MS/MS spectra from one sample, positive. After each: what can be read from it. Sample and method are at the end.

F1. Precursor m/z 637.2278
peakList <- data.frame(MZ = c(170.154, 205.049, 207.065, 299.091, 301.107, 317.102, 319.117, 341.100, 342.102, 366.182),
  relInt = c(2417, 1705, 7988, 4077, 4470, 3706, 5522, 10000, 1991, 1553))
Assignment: Tentative composition C34H37O12+. Confidence 0.59. Retention 222 s.
Assigned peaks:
  205.049 C11H9O4+
  207.065 C11H11O4+
  299.091 C17H15O5+
  301.107 C17H17O5+
  317.102 C17H17O6+
  319.117 C17H19O6+
  341.100 C19H17O6+
  366.182 C23H26O4+•

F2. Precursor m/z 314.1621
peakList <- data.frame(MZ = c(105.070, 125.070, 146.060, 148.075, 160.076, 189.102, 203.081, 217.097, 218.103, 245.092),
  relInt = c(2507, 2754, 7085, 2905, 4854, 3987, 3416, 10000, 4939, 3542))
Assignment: Small ions: 125.070 C6H9N2O+. Retention 248 s.

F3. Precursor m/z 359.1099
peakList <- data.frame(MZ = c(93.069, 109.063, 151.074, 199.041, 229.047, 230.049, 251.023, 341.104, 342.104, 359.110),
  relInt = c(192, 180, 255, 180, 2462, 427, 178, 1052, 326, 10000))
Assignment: Likely formula C17H20O7 ([M+Na]+, ion C17H20NaO7+). Confidence 0.83. Retention 204 s.
Chance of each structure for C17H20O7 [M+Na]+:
  COc1c(C)c2c(c(O)c1CC=C(C)CCC(=O)OO)C(=O)OC2: 0.21
  COc1c(C)c2c(c(O)c1CC=C(C)C(O)CC(=O)O)C(=O)OC2: 0.17
  other: 0.62
Assigned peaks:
  93.069 C7H9+
  109.063 C7H9O+
  151.074 C9H11O2+
  229.047 C11H10NaO4+ (C6H10O3 lost)
  359.110 precursor

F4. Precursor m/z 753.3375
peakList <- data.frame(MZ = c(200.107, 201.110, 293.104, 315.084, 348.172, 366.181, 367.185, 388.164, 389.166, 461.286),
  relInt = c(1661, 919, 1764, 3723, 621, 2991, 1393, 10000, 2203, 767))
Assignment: Tentative composition C42H46N6NaO6+. Another ion of the same compound would help confirm this. Confidence 0.82. Retention 211 s.
Assigned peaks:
  200.107 C13H14NO+
  293.104 C19H14N2Na+

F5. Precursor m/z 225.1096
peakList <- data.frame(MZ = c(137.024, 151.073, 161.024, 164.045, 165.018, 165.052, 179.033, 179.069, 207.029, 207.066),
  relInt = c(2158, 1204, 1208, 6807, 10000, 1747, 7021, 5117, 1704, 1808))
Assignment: Unknown. Retention 136 s.

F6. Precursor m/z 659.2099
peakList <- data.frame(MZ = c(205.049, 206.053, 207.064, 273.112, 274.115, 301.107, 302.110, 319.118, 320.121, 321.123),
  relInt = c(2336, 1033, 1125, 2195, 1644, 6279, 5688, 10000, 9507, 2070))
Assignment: Tentative composition C34H36NaO12+. Another ion of the same compound would help confirm this. Confidence 0.64. Retention 220 s.
Assigned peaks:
  205.049 C11H9O4+
  207.064 C11H11O4+
  273.112 C16H17O4+
  274.115 C14H19NaO4+•
  301.107 C17H17O5+
  302.110 C15H19NaO5+•
  319.118 C17H19O6+
  320.121 C15H21NaO6+•

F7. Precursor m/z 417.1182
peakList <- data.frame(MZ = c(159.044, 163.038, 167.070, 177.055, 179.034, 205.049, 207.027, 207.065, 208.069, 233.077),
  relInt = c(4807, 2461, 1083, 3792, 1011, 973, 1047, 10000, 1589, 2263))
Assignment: Tentative composition C21H21O9+. Confidence 0.86. Retention 193 s.
Assigned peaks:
  159.044 C10H7O2+
  163.038 C9H7O3+
  167.070 C9H11O3+
  179.034 C9H7O4+
  205.049 C11H9O4+
  207.027 C10H7O5+
  207.065 C11H11O4+

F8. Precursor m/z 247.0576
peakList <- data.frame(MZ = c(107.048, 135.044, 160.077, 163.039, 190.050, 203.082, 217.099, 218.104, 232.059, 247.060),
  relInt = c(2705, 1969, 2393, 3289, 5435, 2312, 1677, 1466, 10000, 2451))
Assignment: No confident match or formula. Retention 171 s.

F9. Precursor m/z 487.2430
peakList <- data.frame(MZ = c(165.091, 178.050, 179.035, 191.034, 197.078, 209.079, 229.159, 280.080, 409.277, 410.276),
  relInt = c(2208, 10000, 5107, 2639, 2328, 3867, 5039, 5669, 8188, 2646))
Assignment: Ion formula C26H35N2O7+; adduct and structure open. This scan alone may not settle the call. Retention 227 s.

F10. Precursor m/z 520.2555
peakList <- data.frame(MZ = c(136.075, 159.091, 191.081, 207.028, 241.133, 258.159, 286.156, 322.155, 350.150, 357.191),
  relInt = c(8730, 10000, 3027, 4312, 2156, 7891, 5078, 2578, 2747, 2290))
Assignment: Tentative composition C28H34N5O5+. Likely class: Carboxylic acids and derivatives. Confidence 0.83. Retention 236 s.
Assigned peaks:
  136.075 C8H10NO+
  159.091 C10H11N2+
  191.081 C10H11N2O2+
  207.028 C10H7O5+
  241.133 C15H17N2O+
  258.159 C15H20N3O+
  286.156 C18H22O3+•
  350.150 C20H20N3O3+ (C8H14N2O2 lost)
  357.191 C19H25N4O3+ (C9H9NO2 lost)

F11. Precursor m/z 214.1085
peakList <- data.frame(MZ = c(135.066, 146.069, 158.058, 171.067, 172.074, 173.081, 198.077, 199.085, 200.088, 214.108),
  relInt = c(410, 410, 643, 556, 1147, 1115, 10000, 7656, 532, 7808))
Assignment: [M+H]+ of C11H11N5; best candidate, uncertain: 2-Amino-3,8-dimethylimidazo-[4,5-f]quinoxaline (MeIQx), Cc1cnc2ccc3c(nc(N)n3C)c2n1. Confidence 0.57. Retention 176 s.
Chance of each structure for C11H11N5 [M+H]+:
  2-Amino-3,8-dimethylimidazo-[4,5-f]quinoxaline (MeIQx), Cc1cnc2ccc3c(nc(N)n3C)c2n1: 0.57
  Cc1ncnc2c3ncnc(C)c3n(C)c12: 0.05
  other: 0.38
Assigned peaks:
  135.066 C6H7N4+ (C5H5N lost)
  171.067 C9H7N4+ (C2H5N lost)
  172.074 C9H8N4+•
  173.081 C9H9N4+ (C2H3N lost)
  198.077 C10H8N5+ (CH4 lost)
  199.085 C10H9N5+•
  214.108 precursor

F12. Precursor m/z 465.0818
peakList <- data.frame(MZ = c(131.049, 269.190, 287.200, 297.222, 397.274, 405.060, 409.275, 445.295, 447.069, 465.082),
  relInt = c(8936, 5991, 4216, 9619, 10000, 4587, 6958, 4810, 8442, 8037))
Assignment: Tentative composition C24H17O10+. Much of the strong signal is not assigned to this ion. Retention 232 s.

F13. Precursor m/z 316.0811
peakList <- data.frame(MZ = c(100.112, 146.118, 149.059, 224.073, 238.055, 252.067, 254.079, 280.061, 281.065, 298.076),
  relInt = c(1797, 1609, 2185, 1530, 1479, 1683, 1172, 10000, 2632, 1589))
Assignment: Likely formula C16H13NO6 ([M+H]+, ion C16H14NO6+). Confidence 0.78. Retention 180 s.
Assigned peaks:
  149.059 C9H9O2+ (C7H5NO4 lost)
  254.079 C15H12NO3+ (CH2O3 lost)
  280.061 C16H10NO4+ (2 H2O lost)

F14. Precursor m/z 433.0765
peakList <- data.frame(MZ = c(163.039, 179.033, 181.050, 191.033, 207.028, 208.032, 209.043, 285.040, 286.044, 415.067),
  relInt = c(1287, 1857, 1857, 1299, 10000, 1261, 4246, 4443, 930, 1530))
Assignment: Likely formula C20H16O11 ([M+H]+, ion C20H17O11+). Confidence 0.71. Retention 185 s.
Assigned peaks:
  163.039 C9H7O3+
  179.033 C9H7O4+
  181.050 C9H9O4+
  191.033 C10H7O4+
  207.028 C10H7O5+
  209.043 C10H9O5+

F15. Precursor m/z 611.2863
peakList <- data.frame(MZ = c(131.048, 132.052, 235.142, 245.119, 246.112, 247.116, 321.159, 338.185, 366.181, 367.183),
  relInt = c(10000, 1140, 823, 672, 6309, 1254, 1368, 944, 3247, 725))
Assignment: Tentative composition C35H39N4O6+. Confidence 0.84. Retention 208 s.
Assigned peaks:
  131.048 C9H7O+
  246.112 C14H16NO3+
  321.159 C20H21N2O2+
  338.185 C20H24N3O2+
  366.181 C21H24N3O3+

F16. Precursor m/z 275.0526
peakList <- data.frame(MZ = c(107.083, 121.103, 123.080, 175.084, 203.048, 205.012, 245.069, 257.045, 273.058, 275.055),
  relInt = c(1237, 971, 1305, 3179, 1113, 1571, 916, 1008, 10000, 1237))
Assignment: Tentative composition C12H12NaO6+. Much of the strong signal is not assigned to this ion. Retention 182 s.

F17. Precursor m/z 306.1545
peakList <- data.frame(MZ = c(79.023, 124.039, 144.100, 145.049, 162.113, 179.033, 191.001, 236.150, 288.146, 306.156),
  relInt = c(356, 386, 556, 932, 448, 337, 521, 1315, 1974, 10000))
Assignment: Not annotated. Retention 17 s.

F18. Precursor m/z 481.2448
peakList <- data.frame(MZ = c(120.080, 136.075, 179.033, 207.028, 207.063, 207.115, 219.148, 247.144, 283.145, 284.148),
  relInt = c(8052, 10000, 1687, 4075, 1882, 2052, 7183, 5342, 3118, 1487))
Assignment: Tentative composition C26H33N4O5+. Another ion of the same compound would help confirm this. Confidence 0.86. Retention 236 s.
Assigned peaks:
  120.080 C8H10N+
  136.075 C8H10NO+
  179.033 C9H7O4+
  207.028 C10H7O5+
  207.063 C9H9N3O3+•
  219.148 C13H19N2O+
  247.144 C14H19N2O2+

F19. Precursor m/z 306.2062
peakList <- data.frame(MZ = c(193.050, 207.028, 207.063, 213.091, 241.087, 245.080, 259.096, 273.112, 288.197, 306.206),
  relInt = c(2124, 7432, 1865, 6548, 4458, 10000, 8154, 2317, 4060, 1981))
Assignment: Tentative composition C18H28NO3+. Much of the strong signal is not assigned to this ion. Retention 193 s.

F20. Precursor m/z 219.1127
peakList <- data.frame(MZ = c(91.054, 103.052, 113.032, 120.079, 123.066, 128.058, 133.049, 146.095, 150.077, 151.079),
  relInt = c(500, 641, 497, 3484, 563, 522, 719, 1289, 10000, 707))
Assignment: Tentative composition C12H15N2O2+. Another ion of the same compound would help confirm this. Much of the strong signal is not assigned to this ion. Retention 126 s.

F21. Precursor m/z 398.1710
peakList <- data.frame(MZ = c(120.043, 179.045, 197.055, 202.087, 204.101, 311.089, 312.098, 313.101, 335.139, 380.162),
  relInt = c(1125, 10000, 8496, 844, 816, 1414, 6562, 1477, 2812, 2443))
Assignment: Likely formula C21H23N3O5 ([M+H]+, ion C21H24N3O5+). Confidence 0.78. Retention 201 s.
Assigned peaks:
  120.043 C7H6NO+
  179.045 C8H7N2O3+
  197.055 C8H9N2O4+
  204.101 C12H14NO2+ (C9H10N2O3 lost)
  312.098 C18H16O5+•
  335.139 C20H19N2O3+ (CH5NO2 lost)

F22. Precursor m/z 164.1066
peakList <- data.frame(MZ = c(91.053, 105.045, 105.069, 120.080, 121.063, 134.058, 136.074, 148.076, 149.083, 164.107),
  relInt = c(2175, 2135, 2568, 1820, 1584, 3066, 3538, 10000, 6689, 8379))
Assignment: Likely formula C10H13NO ([M+H]+, ion C10H14NO+). Confidence 0.84. Retention 182 s.
Assigned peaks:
  91.053 C7H7+ (C3H7NO lost)
  105.069 C8H9+ (C2H5NO lost)
  120.080 C8H10N+ (C2H4O lost)
  136.074 C8H10NO+ (C2H4 lost)
  148.076 C9H10NO+ (CH4 lost)
  149.083 C9H11NO+•
  164.107 precursor

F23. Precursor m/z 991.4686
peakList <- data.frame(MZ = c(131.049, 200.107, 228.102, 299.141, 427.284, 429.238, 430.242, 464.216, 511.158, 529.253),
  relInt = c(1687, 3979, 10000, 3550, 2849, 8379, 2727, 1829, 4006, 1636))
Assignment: Tentative composition C47H68N8NaO14+. Another ion of the same compound would help confirm this. Confidence 0.51. Retention 235 s.
Assigned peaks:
  131.049 C9H7O+
  200.107 C13H14NO+
  228.102 C14H14NO2+

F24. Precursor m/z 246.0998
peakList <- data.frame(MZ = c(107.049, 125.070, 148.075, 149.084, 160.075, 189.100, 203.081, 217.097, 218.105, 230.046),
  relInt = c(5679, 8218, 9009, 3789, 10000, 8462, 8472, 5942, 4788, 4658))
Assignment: Losses from the precursor: CO to 218.105. Small ions: 107.049 C7H7O+. Retention 177 s.

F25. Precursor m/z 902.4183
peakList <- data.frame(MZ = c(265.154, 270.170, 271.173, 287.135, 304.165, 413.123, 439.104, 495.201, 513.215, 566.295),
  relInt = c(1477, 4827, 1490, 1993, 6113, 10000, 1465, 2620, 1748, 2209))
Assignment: Unknown. Retention 201 s.

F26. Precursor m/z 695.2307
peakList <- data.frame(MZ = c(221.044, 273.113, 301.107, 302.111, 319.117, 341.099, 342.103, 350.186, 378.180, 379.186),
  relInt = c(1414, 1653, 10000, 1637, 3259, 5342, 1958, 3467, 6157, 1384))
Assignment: Tentative composition C34H40NaO14+. Another ion of the same compound would help confirm this. Confidence 0.52. Retention 224 s.
Assigned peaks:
  221.044 C11H9O5+
  301.107 C17H17O5+
  319.117 C17H19O6+
  350.186 C23H26O3+•

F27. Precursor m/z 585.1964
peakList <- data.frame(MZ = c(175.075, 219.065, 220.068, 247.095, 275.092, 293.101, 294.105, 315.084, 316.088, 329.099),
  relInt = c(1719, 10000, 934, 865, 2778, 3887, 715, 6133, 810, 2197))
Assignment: Tentative composition C30H33O12+. Confidence 0.57. Retention 214 s.
Assigned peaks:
  175.075 C11H11O2+
  219.065 C12H11O4+
  247.095 C14H15O4+
  275.092 C15H15O5+
  293.101 C15H17O6+
  315.084 C17H15O6+

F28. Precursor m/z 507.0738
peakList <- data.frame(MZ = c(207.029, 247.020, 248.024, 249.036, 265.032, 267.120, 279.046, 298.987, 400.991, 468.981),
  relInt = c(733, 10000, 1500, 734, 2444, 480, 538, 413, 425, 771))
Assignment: Ranked ion formulas (unconfirmed): C18H23N2O11S2+, score 0.59. If right, neutral C18H22N2O11S2, [M+H]+. Under C18H23N2O11S2+: assigned ions: 400.991 C13H9N2O11S+, 298.987 C8H11O8S2+, 267.120 C18H19S+, 207.029 C11H11S2+. Retention 31 s.

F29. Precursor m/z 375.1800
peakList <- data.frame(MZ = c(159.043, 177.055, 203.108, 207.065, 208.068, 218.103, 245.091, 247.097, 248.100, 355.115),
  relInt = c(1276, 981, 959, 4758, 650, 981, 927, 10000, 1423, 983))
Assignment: Likely formula C21H26O6 ([M+H]+, ion C21H27O6+). Confidence 0.83. Retention 250 s.
Chance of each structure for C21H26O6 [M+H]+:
  COc1c(C)c2c(c(O)c1CC=C(C)C1CCCCC1C(=O)O)C(=O)OC2: 0.24
  COc1c(C)c2c(c(O)c1CC=C1CCCCC1C(C)C(=O)O)C(=O)OC2: 0.09
  COc1c(C)c2c(c(O)c1CC=CC1CCCCCC1C(=O)O)C(=O)OC2: 0.08
  CCOC(=O)CC1CCCC1=CCc1c(O)c2c(c(C)c1OC)COC2=O: 0.05
  COC(=O)CC1CCCCC1=CCc1c(O)c2c(c(C)c1OC)COC2=O: 0.03
  other: 0.51
Assigned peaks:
  159.043 C10H7O2+
  177.055 C10H9O3+ (C11H18O3 lost)
  207.065 C11H11O4+ (C10H16O2 lost)
  247.097 C14H15O4+ (C7H12O2 lost)

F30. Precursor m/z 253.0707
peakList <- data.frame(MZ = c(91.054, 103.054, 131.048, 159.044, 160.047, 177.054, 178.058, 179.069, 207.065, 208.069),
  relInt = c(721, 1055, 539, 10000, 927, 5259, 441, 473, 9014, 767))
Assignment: [M+H]+ of C12H12O6; best candidate, uncertain: COc1c(C)c2c(c(O)c1CC(=O)O)C(=O)OC2. Likely class: Isocoumarans. Confidence 0.56. Retention 181 s.
Chance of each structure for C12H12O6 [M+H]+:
  COc1c(C)c2c(c(O)c1CC(=O)O)C(=O)OC2: 0.56
  other: 0.44
Assigned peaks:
  91.054 C7H7+ (C5H6O6 lost)
  103.054 C8H7+ (C4H6O6 lost)
  131.048 C9H7O+ (C3H6O5 lost)
  159.044 C10H7O2+ (C2H6O4 lost)
  177.054 C10H9O3+ (C2H4O3 lost)
  179.069 C10H11O3+ (C2H2O3 lost)
  207.065 C11H11O4+ (CH2O2 lost)

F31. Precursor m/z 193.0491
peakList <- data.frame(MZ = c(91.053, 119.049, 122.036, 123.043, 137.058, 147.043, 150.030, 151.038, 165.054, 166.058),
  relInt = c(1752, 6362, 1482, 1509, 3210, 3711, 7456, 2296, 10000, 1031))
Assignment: Likely formula C10H8O4 ([M+H]+, ion C10H9O4+). Confidence 0.72. Retention 73 s.
Assigned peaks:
  91.053 C7H7+ (C3H2O4 lost)
  119.049 C8H7O+ (C2H2O3 lost)
  122.036 C7H6O2+•
  123.043 C7H7O2+ (C3H2O2 lost)
  147.043 C9H7O2+ (CH2O2 lost)
  150.030 C8H6O3+•
  151.038 C8H7O3+ (C2H2O lost)
  165.054 C9H9O3+ (CO lost)

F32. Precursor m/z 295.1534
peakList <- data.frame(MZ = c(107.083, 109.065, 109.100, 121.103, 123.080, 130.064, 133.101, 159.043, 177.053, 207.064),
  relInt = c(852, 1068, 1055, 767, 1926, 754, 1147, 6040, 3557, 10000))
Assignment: Tentative composition C16H23O5+. Another ion of the same compound would help confirm this. Confidence 0.89. Retention 238 s.
Assigned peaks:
  109.065 C7H9O+ (C9H14O4 lost)
  123.080 C8H11O+ (C8H12O4 lost)
  133.101 C10H13+ (C6H10O5 lost)
  159.043 C10H7O2+ (C6H16O3 lost)
  207.064 C11H11O4+ (C5H12O lost)

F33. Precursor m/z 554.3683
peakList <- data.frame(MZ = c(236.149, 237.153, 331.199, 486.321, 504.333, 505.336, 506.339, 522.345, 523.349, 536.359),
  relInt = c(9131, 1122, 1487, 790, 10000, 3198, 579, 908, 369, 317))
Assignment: Tentative composition C30H52NO8+. Another ion of the same compound would help confirm this. Retention 246 s.

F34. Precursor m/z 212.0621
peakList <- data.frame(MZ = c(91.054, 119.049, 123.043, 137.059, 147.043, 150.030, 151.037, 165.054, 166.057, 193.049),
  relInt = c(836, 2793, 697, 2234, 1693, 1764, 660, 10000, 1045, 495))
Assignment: Likely formula C10H10O5 ([M+H]+, ion C10H11O5+). What was isolated is the M+1 isotope of that ion. Confidence 0.86. Retention 81 s.

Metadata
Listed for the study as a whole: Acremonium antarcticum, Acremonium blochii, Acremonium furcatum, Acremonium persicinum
Instrument: impact HD
Preparation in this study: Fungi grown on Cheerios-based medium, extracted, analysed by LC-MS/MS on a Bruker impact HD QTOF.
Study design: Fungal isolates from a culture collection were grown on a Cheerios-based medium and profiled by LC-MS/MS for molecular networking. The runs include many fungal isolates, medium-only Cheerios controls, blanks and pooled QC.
Medium: Cheerios-based medium
Method: LC-MS/MS, Bruker impact HD
Dataset: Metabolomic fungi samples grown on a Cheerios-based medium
Tags: Metabolomic, fungi, Microbes, Cheerios
MassIVE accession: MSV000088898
